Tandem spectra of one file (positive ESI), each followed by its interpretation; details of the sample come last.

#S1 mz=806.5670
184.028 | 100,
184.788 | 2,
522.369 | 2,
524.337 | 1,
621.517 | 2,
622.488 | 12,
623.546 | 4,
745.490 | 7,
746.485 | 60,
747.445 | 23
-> Best ion formula, uncertain: C46H81NO8P+. Class: Glycerophospholipids. A better scan would help confirm this. Estimated probability 0.82. Observed at 17.8 min.
Peak assignments: 184.028 C8H9O3P+•; 746.485 C43H71O8P+•

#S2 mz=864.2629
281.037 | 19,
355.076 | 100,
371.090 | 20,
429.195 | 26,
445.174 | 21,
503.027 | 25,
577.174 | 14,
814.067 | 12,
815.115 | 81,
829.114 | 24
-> Reads as siloxane background ion. A better scan would help confirm this. Estimated probability 0.93. Observed at 18.8 min.

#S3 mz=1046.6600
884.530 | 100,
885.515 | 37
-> Best ion formula, uncertain: C52H97NNaO18+. This ion alone may not settle the call. Estimated probability 0.72. Observed at 17.8 min.
Peak assignments: 885.515 C44H78NaO16+

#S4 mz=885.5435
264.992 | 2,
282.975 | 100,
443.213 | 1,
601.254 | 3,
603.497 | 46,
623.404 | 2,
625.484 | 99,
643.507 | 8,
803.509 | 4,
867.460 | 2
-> Ion C45H83NaO13P+, likely [M+Na]+ of C45H83O13P; structure open. Class: Glycerophospholipids. A better scan would help confirm this. Estimated probability 0.79. Observed at 17.2 min.

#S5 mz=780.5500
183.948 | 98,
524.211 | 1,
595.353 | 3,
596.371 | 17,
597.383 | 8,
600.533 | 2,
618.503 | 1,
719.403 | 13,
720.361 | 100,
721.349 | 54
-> Best ion formula, uncertain: C44H79NO8P+. A better scan would help confirm this. Some main peaks are unassigned, so the spectrum may be mixed. Observed at 17.7 min.

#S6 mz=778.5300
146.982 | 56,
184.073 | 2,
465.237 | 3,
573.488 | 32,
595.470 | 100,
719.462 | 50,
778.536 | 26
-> Best ion formula, uncertain: C42H78NNaO8P+. Class: Glycerophospholipids. Estimated probability 0.51. Observed at 17.4 min.
Peak assignments: 146.982 C2H5NaO4P+; 573.488 C37H65O4+; 719.462 C39H69NaO8P+; 778.536 C42H78NNaO8P+ (precursor)

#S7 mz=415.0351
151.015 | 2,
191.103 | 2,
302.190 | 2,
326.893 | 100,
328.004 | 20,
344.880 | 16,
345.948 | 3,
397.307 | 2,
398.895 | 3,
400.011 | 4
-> Reads as inorganic or metal-containing ion. A better scan would help confirm this. Estimated probability 0.78. Observed at 18.5 min.

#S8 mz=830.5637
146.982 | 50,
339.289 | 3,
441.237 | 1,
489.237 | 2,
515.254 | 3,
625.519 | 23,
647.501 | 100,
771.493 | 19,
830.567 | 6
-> Ion C46H82NNaO8P+, likely [M+Na]+ of C46H82NO8P; structure open. Class: Glycerophospholipids. Estimated probability 0.78. Observed at 18.8 min.
Peak assignments: 146.982 C2H5NaO4P+; 771.493 C43H73NaO8P+; 830.567 C46H82NNaO8P+ (precursor)

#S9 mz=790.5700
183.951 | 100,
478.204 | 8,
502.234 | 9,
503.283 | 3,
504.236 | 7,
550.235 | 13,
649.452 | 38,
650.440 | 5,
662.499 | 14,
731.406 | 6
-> Best ion formula, uncertain: C46H81NO7P+. A better scan would help confirm this. Some main peaks are unassigned, so the spectrum may be mixed. Observed at 19.1 min.

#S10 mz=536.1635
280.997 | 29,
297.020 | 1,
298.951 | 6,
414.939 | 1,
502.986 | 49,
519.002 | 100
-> Reads as siloxane background ion. A better scan would help confirm this. Estimated probability 0.93. Observed at 18.4 min.

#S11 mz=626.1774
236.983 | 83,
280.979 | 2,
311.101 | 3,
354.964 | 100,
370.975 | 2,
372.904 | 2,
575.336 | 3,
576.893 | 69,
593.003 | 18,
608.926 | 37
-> Reads as siloxane background ion. A better scan would help confirm this. Estimated probability 0.93. Observed at 17.5 min.

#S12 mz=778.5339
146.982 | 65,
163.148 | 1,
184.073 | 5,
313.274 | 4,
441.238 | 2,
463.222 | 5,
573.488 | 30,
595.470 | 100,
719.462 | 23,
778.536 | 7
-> Best ion formula, uncertain: C42H78NNaO8P+. Estimated probability 0.51. Observed at 17.9 min.
Peak assignments: 146.982 C2H5NaO4P+; 463.222 C23H37NaO6P+; 573.488 C37H65O4+; 719.462 C39H69NaO8P+; 778.536 C42H78NNaO8P+ (precursor)

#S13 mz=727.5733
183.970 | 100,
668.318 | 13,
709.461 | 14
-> Best ion formula, uncertain: C41H80N2O6P+. A better scan would help confirm this. Some main peaks are unassigned, so the spectrum may be mixed. Observed at 17.1 min.

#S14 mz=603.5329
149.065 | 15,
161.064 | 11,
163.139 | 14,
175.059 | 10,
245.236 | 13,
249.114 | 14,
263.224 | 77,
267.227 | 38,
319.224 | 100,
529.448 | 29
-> Best ion formula, uncertain: C39H71O4+. Observed at 17.3 min.

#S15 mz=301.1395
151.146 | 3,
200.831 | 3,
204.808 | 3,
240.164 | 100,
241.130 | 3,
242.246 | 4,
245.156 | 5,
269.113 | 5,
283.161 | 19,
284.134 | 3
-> Composition C16H22NaO4+; not identified further. This ion alone may not settle the call. Observed at 17.8 min.

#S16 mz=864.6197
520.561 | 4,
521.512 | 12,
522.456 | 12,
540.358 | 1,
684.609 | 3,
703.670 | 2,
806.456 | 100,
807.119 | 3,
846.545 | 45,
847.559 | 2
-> Best ion formula, uncertain: C46H88NO13+. What was isolated is the M+2 isotope of that ion. Observed at 18.3 min.

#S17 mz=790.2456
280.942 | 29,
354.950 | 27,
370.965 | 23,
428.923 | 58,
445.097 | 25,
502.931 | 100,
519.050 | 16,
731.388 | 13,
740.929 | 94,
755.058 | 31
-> Reads as siloxane background ion. A better scan would help confirm this. Estimated probability 0.93. Observed at 17.2 min.

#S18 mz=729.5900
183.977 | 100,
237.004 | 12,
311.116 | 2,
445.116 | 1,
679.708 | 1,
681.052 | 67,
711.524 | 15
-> Best ion formula, uncertain: C41H82N2O6P+. A better scan would help confirm this. Some main peaks are unassigned, so the spectrum may be mixed. Observed at 18.5 min.

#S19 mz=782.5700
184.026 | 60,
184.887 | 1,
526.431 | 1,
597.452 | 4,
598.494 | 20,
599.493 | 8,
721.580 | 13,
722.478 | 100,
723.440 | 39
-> Best ion formula, uncertain: C44H81NO8P+. Some main peaks are unassigned, so the spectrum may be mixed. Observed at 19.2 min.

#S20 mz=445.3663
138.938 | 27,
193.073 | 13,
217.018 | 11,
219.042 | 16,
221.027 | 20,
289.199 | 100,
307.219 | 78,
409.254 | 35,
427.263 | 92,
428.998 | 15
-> Best ion formula, uncertain: C29H49O3+. A better scan would help confirm this. Some main peaks are unassigned, so the spectrum may be mixed. Observed at 17.4 min.

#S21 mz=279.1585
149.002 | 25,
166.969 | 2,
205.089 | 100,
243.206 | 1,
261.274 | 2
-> Best ion formula, uncertain: C16H23O4+. A better scan would help confirm this. Some main peaks are unassigned, so the spectrum may be mixed. Observed at 17.3 min.

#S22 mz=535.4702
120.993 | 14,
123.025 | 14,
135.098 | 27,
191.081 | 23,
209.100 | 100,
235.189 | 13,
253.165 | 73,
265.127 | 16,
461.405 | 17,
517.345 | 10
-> Composition C34H63O4+; not identified further. A better scan would help confirm this. Some main peaks are unassigned, so the spectrum may be mixed. Observed at 18.0 min.

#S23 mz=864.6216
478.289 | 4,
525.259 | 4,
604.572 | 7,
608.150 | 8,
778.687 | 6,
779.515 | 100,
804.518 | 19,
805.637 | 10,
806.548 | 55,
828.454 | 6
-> Best ion formula, uncertain: C46H90NO11S+. A better scan would help confirm this. Observed at 17.4 min.

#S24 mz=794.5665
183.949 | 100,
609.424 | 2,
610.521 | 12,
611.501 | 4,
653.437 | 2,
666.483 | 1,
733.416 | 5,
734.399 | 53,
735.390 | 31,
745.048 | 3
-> Best ion formula, uncertain: C45H81NO8P+. A better scan would help confirm this. Some main peaks are unassigned, so the spectrum may be mixed. Observed at 18.1 min.

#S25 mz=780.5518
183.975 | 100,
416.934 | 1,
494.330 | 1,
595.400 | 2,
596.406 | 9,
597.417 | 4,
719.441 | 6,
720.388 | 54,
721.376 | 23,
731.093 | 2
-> Best ion formula, uncertain: C44H79NO8P+. Observed at 17.1 min.

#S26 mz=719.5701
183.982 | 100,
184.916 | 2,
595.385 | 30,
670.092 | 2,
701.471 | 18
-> Best ion formula, uncertain: C39H80N2O7P+. A better scan would help confirm this. Some main peaks are unassigned, so the spectrum may be mixed. Observed at 17.5 min.

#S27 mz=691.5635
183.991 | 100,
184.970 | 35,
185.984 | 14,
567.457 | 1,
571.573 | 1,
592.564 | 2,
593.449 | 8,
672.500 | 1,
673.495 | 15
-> Reads as inorganic or metal-containing ion. A better scan would help confirm this. Estimated probability 0.74. Observed at 17.2 min.

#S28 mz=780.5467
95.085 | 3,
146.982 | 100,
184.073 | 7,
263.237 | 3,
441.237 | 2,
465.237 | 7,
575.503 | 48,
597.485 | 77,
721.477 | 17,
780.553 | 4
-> Ion C42H80NNaO8P+, likely [M+Na]+ of C42H80NO8P; structure open. Class: Glycerophospholipids. Estimated probability 0.83. Observed at 19.1 min.
Peak assignments: 146.982 C2H5NaO4P+; 465.237 C23H39NaO6P+; 575.503 C37H67O4+; 721.477 C39H71NaO8P+; 780.553 C42H80NNaO8P+ (precursor)

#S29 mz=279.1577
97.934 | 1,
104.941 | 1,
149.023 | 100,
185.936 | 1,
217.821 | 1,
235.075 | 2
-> Ion C16H23O4+, likely [M+H]+ of C16H22O4; structure open. Class: Benzene and substituted derivatives. Estimated probability 0.89. Observed at 18.3 min.
Possible structures for C16H22O4 [M+H]+ (probability): Dibutyl phthalate, CCCCOC(=O)c1ccccc1C(=O)OCCCC (29%); Diisobutyl phthalate, CC(C)COC(=O)c1ccccc1C(=O)OCC(C)C (6%); Octyl hydrogen phthalate, CCCCCCCCOC(=O)c1ccccc1C(=O)O (6%); something else (59%)
Peak assignments: 149.023 C8H5O3+

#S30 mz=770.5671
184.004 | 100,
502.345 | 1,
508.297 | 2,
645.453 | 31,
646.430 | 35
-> Best ion formula, uncertain: C43H81NO8P+. A better scan would help confirm this. Observed at 18.1 min.

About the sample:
Acquired on: LTQ Velos ETD
Run type: pooled QC
Method: LC-MS/MS lipidomics positive mode
Study: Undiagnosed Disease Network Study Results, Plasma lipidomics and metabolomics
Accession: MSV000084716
